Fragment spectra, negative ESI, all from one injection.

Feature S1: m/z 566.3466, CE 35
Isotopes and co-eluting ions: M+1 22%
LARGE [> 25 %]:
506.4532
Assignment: The ion is C27H53NO9P-. This scan alone may not settle the call. Much of the strong signal is not assigned to this ion. Elutes at 90.3 min.

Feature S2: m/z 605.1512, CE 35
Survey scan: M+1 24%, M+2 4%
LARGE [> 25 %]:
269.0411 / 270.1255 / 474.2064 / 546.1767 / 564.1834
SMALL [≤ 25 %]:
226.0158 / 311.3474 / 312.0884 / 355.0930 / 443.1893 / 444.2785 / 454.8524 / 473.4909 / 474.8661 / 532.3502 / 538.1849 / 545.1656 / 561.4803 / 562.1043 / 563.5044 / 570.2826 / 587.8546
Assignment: Ion formula probably C28H29O15-. Much of the strong signal is not assigned to this ion. Elutes at 90.0 min.

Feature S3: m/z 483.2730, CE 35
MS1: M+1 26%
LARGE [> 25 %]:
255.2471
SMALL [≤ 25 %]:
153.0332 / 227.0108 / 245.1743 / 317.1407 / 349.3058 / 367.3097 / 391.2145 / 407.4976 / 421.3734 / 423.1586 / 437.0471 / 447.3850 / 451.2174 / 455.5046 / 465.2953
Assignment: The ion is C22H44O9P-. This scan alone may not settle the call. Much of the strong signal is not assigned to this ion. Elutes at 90.2 min.

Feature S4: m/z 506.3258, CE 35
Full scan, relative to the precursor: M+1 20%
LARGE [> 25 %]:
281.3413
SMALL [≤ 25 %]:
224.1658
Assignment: Ion formula probably C25H49NO7P-. This ion alone may not settle the call. Elutes at 90.1 min.

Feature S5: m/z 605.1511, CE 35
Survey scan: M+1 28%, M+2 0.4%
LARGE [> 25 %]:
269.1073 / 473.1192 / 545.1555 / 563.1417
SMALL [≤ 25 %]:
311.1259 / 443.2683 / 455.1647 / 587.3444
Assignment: The ion is C28H29O15-. This scan alone may not settle the call. Much of the strong signal is not assigned to this ion. Elutes at 89.9 min.

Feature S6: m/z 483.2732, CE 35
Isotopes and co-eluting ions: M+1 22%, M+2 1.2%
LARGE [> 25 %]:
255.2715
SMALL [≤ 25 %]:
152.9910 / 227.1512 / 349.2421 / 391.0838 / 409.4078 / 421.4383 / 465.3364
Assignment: Ion formula probably C22H44O9P-. Elutes at 89.6 min.

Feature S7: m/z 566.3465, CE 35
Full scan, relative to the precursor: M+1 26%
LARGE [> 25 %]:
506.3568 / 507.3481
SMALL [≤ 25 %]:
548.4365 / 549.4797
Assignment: The ion is C27H53NO9P-. This scan alone may not settle the call. Elutes at 90.1 min.

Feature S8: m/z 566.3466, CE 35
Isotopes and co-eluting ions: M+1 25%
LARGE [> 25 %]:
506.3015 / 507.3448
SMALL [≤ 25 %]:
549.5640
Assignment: Ion formula probably C27H53NO9P-. Estimated probability 0.64. Elutes at 89.6 min.
Fragment ions: 507.3448 = C26H52O7P- (loss of CHNO2)

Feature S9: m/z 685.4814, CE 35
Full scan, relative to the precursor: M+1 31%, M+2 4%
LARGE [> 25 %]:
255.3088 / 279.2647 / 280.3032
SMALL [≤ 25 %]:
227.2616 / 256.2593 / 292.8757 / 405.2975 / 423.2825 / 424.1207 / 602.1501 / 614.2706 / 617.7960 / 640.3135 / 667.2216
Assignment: Ion formula probably C38H70O8P-. This scan alone may not settle the call. Much of the strong signal is not assigned to this ion. Elutes at 89.9 min.

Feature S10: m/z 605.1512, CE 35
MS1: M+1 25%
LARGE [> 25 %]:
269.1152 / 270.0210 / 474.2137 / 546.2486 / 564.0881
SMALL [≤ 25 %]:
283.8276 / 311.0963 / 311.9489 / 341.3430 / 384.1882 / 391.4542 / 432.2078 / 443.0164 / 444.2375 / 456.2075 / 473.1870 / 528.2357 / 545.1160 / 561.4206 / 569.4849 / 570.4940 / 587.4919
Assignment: Ion formula probably C28H29O15-. This scan alone may not settle the call. Much of the strong signal is not assigned to this ion. Elutes at 90.1 min.

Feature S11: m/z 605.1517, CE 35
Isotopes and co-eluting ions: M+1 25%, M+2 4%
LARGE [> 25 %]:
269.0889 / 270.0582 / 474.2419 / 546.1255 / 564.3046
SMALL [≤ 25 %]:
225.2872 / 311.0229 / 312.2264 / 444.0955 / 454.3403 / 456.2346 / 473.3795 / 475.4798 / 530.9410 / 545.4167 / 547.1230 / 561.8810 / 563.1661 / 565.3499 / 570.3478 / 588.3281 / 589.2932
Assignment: Ion formula probably C28H29O15-. Much of the strong signal is not assigned to this ion. Elutes at 89.6 min.

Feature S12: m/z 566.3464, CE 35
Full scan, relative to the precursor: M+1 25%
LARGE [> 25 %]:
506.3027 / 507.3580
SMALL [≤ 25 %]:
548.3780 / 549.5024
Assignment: Ion formula probably C27H53NO9P-. Elutes at 90.0 min.

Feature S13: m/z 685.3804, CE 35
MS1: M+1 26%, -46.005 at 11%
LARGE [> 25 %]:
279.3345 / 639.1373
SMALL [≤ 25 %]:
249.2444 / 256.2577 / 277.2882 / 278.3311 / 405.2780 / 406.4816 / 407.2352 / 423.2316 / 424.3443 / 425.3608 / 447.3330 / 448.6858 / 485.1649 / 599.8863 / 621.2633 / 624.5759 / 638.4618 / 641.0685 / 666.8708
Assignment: Ion formula probably C35H57O13-. This scan alone may not settle the call. Much of the strong signal is not assigned to this ion. Elutes at 89.6 min.

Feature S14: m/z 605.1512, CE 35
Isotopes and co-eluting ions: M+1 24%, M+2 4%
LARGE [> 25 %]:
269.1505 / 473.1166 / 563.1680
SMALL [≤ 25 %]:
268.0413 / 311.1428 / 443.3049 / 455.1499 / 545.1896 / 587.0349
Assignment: Ion formula probably C28H29O15-. This scan alone may not settle the call. Much of the strong signal is not assigned to this ion. Elutes at 90.0 min.

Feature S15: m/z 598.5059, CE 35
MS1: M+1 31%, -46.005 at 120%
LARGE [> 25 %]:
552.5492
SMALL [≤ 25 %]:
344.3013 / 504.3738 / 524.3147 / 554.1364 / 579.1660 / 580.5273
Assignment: Reads as inorganic or metal-containing ion. Estimated probability 0.65. Elutes at 89.9 min.

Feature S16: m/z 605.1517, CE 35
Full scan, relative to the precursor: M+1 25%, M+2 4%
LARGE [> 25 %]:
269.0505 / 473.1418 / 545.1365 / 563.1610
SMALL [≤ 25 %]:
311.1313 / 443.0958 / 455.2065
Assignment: The ion is C28H29O15-. This scan alone may not settle the call. Elutes at 89.5 min.

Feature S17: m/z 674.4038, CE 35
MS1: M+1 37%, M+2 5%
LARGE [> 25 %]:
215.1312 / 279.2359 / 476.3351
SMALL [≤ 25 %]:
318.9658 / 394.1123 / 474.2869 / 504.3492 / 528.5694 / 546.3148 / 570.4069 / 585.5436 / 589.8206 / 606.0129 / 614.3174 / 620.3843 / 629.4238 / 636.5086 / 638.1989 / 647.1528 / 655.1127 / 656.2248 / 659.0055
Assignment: Ion formula probably C34H61NO10P-. Elutes at 90.3 min.

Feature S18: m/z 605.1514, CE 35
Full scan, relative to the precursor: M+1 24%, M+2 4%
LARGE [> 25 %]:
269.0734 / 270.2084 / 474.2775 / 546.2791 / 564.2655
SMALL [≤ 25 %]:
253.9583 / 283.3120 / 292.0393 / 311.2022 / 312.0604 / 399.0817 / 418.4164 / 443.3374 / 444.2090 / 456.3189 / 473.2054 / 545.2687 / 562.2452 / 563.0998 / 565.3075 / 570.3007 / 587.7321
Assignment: The ion is C28H29O15-. This scan alone may not settle the call. Much of the strong signal is not assigned to this ion. Elutes at 89.7 min.

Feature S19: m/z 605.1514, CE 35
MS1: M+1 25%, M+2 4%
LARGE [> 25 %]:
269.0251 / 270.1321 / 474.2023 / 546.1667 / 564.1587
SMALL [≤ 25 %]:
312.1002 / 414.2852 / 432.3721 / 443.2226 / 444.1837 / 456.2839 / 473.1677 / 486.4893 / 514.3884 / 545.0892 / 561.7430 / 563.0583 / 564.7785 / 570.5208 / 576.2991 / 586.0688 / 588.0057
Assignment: The ion is C28H29O15-. This scan alone may not settle the call. Much of the strong signal is not assigned to this ion. Elutes at 89.6 min.

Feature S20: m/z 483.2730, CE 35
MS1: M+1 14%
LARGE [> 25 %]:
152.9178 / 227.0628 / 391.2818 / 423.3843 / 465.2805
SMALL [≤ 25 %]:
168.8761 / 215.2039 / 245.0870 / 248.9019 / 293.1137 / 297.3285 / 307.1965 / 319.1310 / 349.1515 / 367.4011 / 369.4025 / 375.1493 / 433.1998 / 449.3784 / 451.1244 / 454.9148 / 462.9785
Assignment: The ion is C22H44O9P-. This scan alone may not settle the call. Much of the strong signal is not assigned to this ion. Elutes at 89.7 min.

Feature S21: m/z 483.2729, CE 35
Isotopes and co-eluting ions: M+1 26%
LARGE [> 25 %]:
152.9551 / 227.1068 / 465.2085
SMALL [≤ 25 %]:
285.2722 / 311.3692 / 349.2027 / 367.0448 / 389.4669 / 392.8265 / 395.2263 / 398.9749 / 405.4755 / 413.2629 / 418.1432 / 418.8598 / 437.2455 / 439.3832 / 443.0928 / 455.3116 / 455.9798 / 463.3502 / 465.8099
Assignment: The ion is C22H44O9P-. This scan alone may not settle the call. Much of the strong signal is not assigned to this ion. Elutes at 90.2 min.

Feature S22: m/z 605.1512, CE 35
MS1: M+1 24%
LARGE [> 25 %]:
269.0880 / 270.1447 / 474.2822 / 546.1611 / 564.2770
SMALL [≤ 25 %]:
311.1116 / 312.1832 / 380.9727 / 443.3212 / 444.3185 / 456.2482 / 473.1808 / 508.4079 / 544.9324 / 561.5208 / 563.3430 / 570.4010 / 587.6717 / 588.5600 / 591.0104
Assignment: Ion formula probably C28H29O15-. Much of the strong signal is not assigned to this ion. Elutes at 90.1 min.

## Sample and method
Listed for the study as a whole: Petroselinum crispum, blank sample
Mass spectrometer: LTQ-FT (Thermo Fisher Scientific)
This injection: tissue: shoot; treatment: greenhouse grown, 34S labeled; organism: Petroselinum crispum; cultivar: Paramount
Project: LC-MS analysis of parsley
Accession: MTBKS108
